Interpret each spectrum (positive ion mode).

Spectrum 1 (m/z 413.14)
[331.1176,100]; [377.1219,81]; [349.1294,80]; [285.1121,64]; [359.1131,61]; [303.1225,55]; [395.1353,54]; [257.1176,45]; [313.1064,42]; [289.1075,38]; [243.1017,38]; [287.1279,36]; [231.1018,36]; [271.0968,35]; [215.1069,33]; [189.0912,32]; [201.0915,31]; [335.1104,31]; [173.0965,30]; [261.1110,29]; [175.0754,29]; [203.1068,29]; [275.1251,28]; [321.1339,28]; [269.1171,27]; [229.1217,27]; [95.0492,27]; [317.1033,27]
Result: Likely calcium adduct ion: CaC14H31NO8S+. A better scan would help confirm this. (p = 0.84). RT = 3.6 min

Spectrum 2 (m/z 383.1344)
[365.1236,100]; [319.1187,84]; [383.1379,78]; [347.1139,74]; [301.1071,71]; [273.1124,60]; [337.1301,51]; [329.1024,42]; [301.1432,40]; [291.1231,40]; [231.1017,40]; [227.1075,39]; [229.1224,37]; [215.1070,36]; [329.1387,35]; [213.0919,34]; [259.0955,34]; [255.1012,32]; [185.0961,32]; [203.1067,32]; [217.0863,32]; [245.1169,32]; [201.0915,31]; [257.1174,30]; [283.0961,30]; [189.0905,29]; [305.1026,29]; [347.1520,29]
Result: Formula: undetermined. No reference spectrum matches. RT = 3.6 min

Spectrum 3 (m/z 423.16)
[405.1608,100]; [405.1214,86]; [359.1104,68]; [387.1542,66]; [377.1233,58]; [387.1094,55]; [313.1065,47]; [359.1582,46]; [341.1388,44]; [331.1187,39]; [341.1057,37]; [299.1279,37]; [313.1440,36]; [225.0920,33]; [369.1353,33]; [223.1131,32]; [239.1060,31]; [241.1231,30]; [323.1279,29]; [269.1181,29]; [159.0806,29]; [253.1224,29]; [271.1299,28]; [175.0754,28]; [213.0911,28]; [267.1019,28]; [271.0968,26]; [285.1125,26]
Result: Formula: undetermined. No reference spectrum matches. RT = 3.7 min

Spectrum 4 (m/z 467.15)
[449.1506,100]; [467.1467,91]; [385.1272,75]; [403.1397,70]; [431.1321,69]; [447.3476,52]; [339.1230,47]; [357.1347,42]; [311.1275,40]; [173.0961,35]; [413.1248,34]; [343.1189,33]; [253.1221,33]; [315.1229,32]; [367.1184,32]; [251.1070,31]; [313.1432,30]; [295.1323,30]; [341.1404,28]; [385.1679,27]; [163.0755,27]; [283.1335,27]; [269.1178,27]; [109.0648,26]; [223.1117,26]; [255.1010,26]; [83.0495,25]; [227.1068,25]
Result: Fragments with one fitting formula: 109.0648 C7H9O+, 83.0495 C5H7O+. Formula: undetermined. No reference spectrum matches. RT = 3.7 min

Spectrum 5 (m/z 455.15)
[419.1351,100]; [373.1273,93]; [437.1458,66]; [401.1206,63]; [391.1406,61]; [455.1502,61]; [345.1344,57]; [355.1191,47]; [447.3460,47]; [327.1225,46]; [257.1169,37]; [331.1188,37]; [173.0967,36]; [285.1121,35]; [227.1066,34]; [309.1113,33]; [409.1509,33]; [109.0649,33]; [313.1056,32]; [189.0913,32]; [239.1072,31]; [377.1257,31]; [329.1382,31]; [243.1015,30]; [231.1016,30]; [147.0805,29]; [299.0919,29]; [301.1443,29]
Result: Reads as metal adduct ion. (p = 0.60). RT = 3.7 min

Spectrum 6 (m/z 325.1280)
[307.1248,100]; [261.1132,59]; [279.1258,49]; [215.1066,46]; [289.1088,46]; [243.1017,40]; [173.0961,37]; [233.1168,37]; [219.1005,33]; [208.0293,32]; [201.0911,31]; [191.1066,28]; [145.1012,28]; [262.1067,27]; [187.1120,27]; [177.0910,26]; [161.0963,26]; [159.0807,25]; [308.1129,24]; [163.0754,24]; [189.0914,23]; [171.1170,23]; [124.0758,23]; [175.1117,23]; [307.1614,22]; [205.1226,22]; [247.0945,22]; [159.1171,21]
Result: Fragments with one fitting formula: 159.1171 C12H15+, 124.0758 C7H10NO+. Formula: undetermined. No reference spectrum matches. RT = 3.7 min

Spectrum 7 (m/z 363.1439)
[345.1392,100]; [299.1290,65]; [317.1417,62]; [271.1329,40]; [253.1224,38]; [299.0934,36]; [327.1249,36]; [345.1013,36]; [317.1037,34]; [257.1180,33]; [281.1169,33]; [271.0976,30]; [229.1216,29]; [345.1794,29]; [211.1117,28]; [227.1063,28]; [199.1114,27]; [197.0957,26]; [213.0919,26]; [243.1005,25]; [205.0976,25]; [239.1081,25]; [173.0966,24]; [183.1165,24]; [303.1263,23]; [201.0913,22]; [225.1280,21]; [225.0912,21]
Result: Formula: undetermined. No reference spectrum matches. RT = 3.8 min

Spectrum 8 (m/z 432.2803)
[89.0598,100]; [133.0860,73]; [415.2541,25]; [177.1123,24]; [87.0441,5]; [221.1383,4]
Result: Fragments with one fitting formula: 133.0860 C6H13O3+, 89.0598 C4H9O2+, 87.0441 C4H7O2+. Formula: undetermined. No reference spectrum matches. RT = 3.8 min

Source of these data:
Source given for the study: environmental samples
MS platform: Q Exactive
Study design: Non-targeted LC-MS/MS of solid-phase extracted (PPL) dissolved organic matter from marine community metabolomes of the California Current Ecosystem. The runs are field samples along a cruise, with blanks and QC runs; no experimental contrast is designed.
Latitude and longitude as deposited: 34.85 N, 121.44 W
Material: seawater dissolved organic matter
Extract: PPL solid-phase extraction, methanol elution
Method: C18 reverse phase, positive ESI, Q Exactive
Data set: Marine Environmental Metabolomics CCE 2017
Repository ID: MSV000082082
